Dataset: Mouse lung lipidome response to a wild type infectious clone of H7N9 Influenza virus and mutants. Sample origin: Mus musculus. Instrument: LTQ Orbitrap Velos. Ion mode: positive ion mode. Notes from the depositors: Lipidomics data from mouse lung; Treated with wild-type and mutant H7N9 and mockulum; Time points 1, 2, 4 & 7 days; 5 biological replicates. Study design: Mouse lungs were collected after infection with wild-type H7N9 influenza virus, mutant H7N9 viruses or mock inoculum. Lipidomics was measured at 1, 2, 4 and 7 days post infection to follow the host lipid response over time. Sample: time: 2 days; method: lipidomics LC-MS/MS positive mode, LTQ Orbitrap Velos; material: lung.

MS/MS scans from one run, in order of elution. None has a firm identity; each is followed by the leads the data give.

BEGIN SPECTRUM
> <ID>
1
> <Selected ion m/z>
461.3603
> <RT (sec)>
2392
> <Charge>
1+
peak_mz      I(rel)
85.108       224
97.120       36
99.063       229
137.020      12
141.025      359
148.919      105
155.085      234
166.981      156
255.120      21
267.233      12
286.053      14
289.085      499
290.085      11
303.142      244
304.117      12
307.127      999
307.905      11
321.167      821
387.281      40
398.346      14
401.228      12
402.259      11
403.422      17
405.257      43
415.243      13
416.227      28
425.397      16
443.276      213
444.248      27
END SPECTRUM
Composition C29H49O4+; not identified further. This scan alone may not settle the call. Some main peaks are unassigned, so the spectrum may be mixed.

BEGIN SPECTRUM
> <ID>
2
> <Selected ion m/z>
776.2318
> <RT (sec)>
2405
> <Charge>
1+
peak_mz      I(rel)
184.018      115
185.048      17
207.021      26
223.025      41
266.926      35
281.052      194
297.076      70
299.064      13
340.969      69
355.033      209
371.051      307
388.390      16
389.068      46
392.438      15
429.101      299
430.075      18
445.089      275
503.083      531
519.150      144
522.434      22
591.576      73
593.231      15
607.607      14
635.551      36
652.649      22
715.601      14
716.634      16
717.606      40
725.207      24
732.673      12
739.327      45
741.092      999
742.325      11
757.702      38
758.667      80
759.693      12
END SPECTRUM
Reads as siloxane background ion. This scan alone may not settle the call.

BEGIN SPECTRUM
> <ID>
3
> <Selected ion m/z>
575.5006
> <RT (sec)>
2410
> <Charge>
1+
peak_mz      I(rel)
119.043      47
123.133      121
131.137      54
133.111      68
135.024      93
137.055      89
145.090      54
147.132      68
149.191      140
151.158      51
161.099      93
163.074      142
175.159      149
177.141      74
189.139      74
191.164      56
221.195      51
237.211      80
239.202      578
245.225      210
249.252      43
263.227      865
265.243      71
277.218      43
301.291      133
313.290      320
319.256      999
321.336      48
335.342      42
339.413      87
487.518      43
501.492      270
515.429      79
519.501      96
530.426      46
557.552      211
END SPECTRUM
Composition C37H67O4+; not identified further. This scan alone may not settle the call.

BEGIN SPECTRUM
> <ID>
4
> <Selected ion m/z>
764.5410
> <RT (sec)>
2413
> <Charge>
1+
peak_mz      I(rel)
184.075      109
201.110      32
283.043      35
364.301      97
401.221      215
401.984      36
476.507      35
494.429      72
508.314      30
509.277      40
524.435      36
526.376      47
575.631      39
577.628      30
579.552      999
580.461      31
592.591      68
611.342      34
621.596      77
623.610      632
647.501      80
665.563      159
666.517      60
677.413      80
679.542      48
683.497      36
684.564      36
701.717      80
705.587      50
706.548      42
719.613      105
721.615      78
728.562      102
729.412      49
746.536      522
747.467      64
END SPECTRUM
Composition C40H79NO10P+; not identified further. This scan alone may not settle the call.

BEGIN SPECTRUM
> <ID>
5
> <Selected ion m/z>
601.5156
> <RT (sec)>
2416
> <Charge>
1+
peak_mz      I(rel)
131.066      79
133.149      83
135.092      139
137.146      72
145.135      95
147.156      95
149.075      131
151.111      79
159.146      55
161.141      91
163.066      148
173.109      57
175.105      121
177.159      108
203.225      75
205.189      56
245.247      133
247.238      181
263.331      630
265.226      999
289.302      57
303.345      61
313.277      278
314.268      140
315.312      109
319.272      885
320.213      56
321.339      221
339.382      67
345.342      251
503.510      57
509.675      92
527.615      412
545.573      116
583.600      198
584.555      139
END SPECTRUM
Ion formula probably C39H69O4+. This scan alone may not settle the call. Some main peaks are unassigned, so the spectrum may be mixed.

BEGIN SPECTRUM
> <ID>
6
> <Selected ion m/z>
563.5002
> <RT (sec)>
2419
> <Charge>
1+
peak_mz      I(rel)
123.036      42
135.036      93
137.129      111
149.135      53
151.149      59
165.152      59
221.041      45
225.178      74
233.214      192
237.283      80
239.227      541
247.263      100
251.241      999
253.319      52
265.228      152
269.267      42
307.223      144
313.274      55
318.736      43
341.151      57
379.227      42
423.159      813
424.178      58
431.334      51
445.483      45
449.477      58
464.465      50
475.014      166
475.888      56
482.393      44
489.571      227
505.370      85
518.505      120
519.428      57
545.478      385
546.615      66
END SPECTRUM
Composition C36H67O4+; not identified further. This scan alone may not settle the call. Some main peaks are unassigned, so the spectrum may be mixed.

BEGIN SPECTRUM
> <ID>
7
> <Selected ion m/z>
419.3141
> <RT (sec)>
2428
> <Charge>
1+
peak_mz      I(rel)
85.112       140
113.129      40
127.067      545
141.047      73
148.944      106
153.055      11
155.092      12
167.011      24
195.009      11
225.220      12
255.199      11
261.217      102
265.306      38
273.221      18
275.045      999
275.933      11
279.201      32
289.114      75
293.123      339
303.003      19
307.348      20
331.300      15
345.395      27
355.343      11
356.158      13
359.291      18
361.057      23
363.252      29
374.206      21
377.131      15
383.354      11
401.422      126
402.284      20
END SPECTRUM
Composition C26H43O4+; not identified further. This scan alone may not settle the call. Some main peaks are unassigned, so the spectrum may be mixed.

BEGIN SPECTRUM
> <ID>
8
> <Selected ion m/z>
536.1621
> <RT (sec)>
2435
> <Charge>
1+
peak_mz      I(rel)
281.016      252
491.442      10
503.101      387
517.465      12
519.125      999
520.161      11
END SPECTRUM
Reads as siloxane background ion. This scan alone may not settle the call.

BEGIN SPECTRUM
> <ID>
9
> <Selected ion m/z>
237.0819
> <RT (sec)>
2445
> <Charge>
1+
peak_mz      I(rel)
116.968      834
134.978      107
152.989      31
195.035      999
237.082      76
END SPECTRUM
Likely calcium adduct ion: CaC8H21O3S+.

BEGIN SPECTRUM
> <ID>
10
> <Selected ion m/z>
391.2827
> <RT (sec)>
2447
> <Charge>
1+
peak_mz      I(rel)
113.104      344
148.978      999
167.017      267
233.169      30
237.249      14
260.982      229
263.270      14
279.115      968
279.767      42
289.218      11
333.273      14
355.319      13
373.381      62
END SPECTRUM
Ion formula probably C24H39O4+. This scan alone may not settle the call. Some main peaks are unassigned, so the spectrum may be mixed.

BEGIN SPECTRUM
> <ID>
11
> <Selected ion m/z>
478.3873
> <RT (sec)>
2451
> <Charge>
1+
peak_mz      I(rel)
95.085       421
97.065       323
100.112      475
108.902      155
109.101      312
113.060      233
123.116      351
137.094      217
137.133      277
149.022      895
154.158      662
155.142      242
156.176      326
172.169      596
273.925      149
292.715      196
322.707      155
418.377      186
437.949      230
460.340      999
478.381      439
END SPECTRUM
Low-mass fragments fit 154.158 C10H20N+, 137.133 C10H17+, 123.116 C9H15+, 113.060 C6H9O2+, 109.101 C8H13+, 100.112 C6H14N+, 97.065 C6H9O+, 95.085 C7H11+. No formula scored well. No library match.

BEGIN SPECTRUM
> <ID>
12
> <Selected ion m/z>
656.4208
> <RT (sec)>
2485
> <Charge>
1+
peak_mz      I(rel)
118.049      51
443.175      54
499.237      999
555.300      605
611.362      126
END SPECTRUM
Precursor loses C2H7N to 611.362. Low-mass fragments fit 118.049 C4H8NO3+. Tentative formulas, best first: C31H62NO13+ 0.23. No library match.

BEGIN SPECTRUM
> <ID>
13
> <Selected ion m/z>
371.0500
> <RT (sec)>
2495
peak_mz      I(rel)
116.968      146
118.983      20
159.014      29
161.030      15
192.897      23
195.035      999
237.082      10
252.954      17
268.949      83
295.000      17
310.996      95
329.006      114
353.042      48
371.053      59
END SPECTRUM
Tentative formulas, best first: C15H16FN2O4S2+ 0.36. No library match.

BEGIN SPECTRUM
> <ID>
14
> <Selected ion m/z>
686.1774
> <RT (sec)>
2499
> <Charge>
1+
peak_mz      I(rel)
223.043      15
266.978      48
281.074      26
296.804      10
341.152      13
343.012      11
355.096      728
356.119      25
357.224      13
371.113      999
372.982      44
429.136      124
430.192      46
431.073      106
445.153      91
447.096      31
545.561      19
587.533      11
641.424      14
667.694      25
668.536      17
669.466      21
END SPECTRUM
Reads as siloxane background ion. This scan alone may not settle the call.

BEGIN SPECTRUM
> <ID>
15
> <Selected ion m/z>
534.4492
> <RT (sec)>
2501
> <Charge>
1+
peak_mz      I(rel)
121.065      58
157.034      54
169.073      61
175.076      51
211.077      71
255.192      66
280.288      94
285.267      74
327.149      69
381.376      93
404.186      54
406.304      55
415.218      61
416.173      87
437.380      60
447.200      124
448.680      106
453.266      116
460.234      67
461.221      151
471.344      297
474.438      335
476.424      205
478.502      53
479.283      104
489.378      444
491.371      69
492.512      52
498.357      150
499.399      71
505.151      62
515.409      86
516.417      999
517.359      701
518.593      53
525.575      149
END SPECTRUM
Ion formula probably C33H60NO4+.

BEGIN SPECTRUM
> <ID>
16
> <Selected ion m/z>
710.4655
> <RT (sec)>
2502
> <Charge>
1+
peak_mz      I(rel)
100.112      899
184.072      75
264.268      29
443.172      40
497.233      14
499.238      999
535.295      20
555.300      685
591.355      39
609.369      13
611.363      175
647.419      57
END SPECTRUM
Tentative formulas, best first: C35H68NO13+ 0.53. Assuming C35H68NO13+: main product ions: 611.363 C29H55O13+, 555.300 C25H47O13+, 499.238 C21H39O13+. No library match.
